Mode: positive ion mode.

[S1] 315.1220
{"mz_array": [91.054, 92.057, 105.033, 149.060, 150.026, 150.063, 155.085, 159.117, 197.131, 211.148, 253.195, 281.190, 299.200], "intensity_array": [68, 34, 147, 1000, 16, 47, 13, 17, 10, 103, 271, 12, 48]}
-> By mass alone: 91.054 C7H7+. RT 646 s.

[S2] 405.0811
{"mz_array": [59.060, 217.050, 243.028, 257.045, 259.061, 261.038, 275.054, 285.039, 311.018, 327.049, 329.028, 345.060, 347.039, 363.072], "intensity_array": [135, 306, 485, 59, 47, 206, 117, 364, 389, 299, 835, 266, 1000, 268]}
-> By mass alone: 59.060 C2H7N2+. RT 652 s.

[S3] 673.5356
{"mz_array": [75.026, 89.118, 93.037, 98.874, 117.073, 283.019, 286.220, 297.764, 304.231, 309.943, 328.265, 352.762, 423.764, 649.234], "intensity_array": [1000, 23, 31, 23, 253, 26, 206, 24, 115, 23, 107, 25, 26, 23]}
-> Not annotated. RT 653 s.

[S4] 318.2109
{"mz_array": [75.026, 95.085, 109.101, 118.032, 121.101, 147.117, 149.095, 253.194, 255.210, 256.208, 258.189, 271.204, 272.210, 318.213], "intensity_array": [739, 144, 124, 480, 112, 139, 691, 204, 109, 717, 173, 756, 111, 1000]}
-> By mass alone: 109.101 C8H13+, 95.085 C7H11+. RT 660 s.

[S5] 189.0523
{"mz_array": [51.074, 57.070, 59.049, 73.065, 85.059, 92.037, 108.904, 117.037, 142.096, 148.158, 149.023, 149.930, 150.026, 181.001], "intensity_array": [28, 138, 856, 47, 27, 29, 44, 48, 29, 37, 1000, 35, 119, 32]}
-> By mass alone: 59.049 C3H7O+. RT 660 s.

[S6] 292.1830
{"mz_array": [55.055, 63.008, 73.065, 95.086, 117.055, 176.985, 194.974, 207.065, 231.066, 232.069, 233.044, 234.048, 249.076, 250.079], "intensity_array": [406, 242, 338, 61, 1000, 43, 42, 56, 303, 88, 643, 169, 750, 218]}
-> Ion formula probably C14H27O6+. What was isolated is the M+1 isotope of that ion. RT 661 s.

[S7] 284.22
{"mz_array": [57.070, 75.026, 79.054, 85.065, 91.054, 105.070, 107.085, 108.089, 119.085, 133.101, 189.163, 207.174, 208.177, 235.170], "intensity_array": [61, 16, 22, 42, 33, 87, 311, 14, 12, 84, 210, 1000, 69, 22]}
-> By mass alone: 107.085 C8H11+, 57.070 C4H9+. RT 669 s.

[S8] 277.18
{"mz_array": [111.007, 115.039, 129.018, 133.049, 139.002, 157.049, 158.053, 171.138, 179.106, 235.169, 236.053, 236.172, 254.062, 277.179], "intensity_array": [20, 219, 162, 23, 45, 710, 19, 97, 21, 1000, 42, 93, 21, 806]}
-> By mass alone: 115.039 C5H7O3+. RT 669 s.

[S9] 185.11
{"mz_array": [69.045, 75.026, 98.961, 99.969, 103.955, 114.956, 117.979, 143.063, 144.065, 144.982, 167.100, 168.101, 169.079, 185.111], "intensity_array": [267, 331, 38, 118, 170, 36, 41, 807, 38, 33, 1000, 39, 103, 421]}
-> By mass alone: 69.045 C3H5N2+. RT 671 s.

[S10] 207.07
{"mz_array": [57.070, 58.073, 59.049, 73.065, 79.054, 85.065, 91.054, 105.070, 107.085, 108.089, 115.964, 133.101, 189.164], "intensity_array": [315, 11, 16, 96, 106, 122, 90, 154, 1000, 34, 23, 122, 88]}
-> By mass alone: 133.101 C10H13+, 105.070 C8H9+, 91.054 C7H7+, 79.054 C6H7+, 57.070 C4H9+. RT 672 s.

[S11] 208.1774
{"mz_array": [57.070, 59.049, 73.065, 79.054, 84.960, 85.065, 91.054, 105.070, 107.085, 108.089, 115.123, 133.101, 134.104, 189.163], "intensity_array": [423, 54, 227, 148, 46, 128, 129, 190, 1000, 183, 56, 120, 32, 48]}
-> Ion formula probably C14H23O+. What was isolated is the M+1 isotope of that ion. RT 676 s.

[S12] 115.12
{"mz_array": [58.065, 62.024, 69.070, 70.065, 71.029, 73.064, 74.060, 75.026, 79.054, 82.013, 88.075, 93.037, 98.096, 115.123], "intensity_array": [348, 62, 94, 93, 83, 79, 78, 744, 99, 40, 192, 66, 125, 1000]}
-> No annotation. RT 681 s.

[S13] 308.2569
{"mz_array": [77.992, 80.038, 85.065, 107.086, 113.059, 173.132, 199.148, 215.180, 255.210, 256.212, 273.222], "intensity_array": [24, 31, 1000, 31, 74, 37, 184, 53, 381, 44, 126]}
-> No annotation. RT 686 s.

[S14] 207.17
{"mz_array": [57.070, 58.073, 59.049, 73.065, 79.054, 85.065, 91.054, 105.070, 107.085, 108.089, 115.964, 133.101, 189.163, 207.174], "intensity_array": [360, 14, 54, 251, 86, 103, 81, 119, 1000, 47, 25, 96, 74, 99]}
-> By mass alone: 59.049 C3H7O+, 57.070 C4H9+. RT 690 s.

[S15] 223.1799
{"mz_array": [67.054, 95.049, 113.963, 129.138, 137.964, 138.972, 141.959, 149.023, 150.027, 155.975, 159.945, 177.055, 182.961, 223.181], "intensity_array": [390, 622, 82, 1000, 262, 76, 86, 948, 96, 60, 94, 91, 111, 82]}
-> By mass alone: 129.138 C7H17N2+, 67.054 C5H7+. RT 693 s.

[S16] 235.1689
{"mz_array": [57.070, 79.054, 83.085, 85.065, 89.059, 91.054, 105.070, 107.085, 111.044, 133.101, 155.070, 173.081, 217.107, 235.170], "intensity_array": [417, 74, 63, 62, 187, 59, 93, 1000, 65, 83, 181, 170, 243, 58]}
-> By mass alone: 133.101 C10H13+, 107.085 C8H11+, 105.070 C8H9+, 91.054 C7H7+, 89.059 C4H9O2+, 83.085 C6H11+, 79.054 C6H7+, 57.070 C4H9+. RT 695 s.

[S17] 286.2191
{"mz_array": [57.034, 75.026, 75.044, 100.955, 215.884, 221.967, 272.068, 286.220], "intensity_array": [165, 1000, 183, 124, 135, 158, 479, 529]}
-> By mass alone: 75.044 C3H7O2+, 57.034 C3H5O+. RT 722 s.

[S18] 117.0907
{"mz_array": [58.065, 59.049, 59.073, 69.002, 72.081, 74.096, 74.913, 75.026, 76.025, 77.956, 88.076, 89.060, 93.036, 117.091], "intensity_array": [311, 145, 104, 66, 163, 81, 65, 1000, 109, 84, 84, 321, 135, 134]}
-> By mass alone: 89.060 C4H9O2+, 88.076 C4H10NO+, 72.081 C4H10N+, 59.049 C3H7O+, 58.065 C3H8N+. RT 724 s.

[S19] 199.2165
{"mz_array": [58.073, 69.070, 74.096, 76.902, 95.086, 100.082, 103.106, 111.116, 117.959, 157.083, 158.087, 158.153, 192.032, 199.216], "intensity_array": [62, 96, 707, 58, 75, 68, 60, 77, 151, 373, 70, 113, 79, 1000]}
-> By mass alone: 111.116 C8H15+, 74.096 C4H12N+, 69.070 C5H9+. RT 724 s.

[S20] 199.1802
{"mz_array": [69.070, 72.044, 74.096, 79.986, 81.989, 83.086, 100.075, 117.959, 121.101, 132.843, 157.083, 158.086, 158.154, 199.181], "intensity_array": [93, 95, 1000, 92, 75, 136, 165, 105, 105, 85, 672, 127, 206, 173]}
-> By mass alone: 83.086 C6H11+, 74.096 C4H12N+, 72.044 C3H6NO+, 69.070 C5H9+. RT 740 s.

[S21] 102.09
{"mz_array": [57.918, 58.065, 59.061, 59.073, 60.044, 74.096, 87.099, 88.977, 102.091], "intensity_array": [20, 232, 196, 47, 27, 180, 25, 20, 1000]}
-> By mass alone: 74.096 C4H12N+, 60.044 C2H6NO+, 59.061 C2H7N2+, 58.065 C3H8N+. RT 753 s.

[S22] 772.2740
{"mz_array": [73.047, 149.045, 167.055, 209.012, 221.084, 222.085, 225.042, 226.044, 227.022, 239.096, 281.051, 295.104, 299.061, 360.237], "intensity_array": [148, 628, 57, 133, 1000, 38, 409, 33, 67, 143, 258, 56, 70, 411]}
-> Likely siloxane background ion. RT 755 s.

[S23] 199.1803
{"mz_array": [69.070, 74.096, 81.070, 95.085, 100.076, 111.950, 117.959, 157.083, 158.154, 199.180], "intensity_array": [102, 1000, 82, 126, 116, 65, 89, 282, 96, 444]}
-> By mass alone: 95.085 C7H11+, 81.070 C6H9+, 74.096 C4H12N+, 69.070 C5H9+. RT 766 s.

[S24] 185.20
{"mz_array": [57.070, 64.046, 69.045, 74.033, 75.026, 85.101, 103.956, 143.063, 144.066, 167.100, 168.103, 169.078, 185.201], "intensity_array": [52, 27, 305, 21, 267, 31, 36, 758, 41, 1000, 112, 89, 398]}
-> By mass alone: 57.070 C4H9+. RT 768 s.

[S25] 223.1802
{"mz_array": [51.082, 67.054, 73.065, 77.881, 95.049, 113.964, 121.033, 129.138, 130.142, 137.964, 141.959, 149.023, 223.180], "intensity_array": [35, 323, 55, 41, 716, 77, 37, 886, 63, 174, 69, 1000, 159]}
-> By mass alone: 129.138 C7H17N2+, 67.054 C5H7+. RT 778 s.

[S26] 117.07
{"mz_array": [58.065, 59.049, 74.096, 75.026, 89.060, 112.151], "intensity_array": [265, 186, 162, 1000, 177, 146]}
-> Not annotated. RT 780 s.

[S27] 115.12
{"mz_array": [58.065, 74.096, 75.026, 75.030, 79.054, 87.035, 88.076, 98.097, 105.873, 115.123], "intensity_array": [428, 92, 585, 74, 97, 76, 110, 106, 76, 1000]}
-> Possibly a dimer of the ion at 58.065. RT 799 s.

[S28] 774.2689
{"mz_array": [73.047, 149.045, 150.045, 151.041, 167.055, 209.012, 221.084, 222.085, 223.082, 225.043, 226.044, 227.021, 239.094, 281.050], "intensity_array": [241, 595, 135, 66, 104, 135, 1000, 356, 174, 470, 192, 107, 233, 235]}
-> Likely siloxane background ion. RT 803 s.

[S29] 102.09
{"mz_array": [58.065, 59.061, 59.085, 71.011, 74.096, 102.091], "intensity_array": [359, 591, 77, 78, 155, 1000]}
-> By mass alone: 74.096 C4H12N+, 59.085 C4H11+, 59.061 C2H7N2+, 58.065 C3H8N+. RT 817 s.

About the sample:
The study covers: Bacteria, Fungi
Mass spectrometer: Q Exactive Plus
Preparation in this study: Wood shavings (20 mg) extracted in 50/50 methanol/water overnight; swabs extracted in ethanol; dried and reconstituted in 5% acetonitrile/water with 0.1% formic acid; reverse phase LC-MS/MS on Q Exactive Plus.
Extract: ethanol swab extract
Material: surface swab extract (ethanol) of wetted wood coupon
Method: reverse phase LC-MS/MS, Q Exactive Plus
Data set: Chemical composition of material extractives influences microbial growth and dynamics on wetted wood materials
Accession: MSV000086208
